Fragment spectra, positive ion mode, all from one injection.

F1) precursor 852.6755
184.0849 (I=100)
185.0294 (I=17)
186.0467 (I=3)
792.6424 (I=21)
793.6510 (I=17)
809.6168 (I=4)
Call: Ion formula probably C50H93NO7P+. The selected precursor is its M+2 isotope peak. Observed at 1373 s.

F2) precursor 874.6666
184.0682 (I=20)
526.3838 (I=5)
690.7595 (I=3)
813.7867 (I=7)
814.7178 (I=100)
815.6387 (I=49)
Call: Ion formula probably C52H93NO7P+. This scan alone may not settle the call. Much of the strong signal is not assigned to this ion. Observed at 1374 s.

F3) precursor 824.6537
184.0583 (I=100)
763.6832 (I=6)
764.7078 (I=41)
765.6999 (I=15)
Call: Ion formula probably C48H91NO7P+. This scan alone may not settle the call. Observed at 1376 s.

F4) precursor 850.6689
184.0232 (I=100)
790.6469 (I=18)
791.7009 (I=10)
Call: Ion formula probably C50H93NO7P+. This scan alone may not settle the call. Observed at 1381 s.

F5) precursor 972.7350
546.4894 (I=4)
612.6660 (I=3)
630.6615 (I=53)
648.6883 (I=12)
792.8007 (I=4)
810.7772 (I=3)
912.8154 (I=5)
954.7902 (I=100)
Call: Ion formula probably C54H102NO13+. This scan alone may not settle the call. Observed at 1382 s.

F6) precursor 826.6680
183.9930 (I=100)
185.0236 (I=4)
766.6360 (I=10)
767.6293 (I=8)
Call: Ion formula probably C48H93NO7P+. Class: Glycerophospholipids. This scan alone may not settle the call. (p = 0.86). Observed at 1384 s.
Peak formulas, by exact mass: 183.9930 C7H5O4P+•; 767.6293 C46H88O6P+ loss of C2H5NO

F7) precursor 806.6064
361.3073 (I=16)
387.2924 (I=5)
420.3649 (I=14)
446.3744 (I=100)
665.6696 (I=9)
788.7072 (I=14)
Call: Ion formula probably C47H85NO7P+. (p = 0.51). Observed at 1385 s.
Peak formulas, by exact mass: 420.3649 C30H46N+; 446.3744 C29H50O3+•

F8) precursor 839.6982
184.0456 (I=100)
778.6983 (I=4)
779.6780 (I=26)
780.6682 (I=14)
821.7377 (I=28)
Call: Ion formula probably C49H96N2O6P+. This scan alone may not settle the call. Much of the strong signal is not assigned to this ion. Observed at 1397 s.

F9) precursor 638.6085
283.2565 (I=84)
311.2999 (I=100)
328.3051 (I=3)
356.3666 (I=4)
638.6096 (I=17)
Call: Ion formula probably C40H80NO4+. Much of the strong signal is not assigned to this ion. Observed at 1398 s.

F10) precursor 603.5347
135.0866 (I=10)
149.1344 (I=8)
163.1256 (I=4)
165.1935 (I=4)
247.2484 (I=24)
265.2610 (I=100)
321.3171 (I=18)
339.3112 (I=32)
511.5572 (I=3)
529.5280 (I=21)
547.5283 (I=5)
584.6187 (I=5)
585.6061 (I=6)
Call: Ion formula probably C39H71O4+. This scan alone may not settle the call. Much of the strong signal is not assigned to this ion. Observed at 1402 s.

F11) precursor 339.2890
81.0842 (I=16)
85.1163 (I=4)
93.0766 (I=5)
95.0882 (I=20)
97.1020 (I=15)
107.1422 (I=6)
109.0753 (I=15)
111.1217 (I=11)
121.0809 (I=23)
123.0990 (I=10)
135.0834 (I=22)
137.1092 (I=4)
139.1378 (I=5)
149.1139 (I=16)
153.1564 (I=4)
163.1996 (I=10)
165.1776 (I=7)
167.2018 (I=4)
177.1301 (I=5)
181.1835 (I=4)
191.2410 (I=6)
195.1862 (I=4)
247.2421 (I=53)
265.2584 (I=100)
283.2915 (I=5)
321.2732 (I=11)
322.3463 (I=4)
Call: C21H39O3+; most likely C21H38O3 as [M+H]+. No structure assigned. Much of the strong signal is not assigned to this ion. Observed at 1404 s.

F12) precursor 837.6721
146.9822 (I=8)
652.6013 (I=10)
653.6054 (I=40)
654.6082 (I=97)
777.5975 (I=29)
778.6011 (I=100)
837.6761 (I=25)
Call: Ion formula probably C47H93N2NaO6P+. The selected precursor is its M+2 isotope peak. (p = 0.63). Observed at 1404 s.

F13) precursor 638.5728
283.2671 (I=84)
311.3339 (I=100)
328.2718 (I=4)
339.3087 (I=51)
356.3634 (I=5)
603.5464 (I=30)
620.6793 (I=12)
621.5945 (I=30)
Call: Ion formula probably C39H76NO5+. Much of the strong signal is not assigned to this ion. Observed at 1406 s.

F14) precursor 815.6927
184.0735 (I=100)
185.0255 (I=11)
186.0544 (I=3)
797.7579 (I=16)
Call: Tentatively the lipid SM 42:2;O2 (C47H93N2O6P, [M+H]+). The selected precursor is its M+2 isotope peak. (p = 0.54). Observed at 1409 s.

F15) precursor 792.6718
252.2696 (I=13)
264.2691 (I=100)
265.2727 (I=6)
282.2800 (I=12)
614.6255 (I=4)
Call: Likely the lipid HexCer 42:2;O2 (C48H91NO8, [M+H-H2O]+). (p = 0.82). Observed at 1409 s.
Peak formulas, by exact mass: 252.2696 C17H34N+; 264.2691 C18H34N+; 282.2800 C18H36NO+; 614.6255 C42H80NO+ loss of C6H10O6

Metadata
Source: Homo sapiens
Mass spectrometer: LTQ Velos ETD
Method: LC-MS/MS lipidomics positive mode
Clinical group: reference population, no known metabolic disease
Material: blood plasma
Study: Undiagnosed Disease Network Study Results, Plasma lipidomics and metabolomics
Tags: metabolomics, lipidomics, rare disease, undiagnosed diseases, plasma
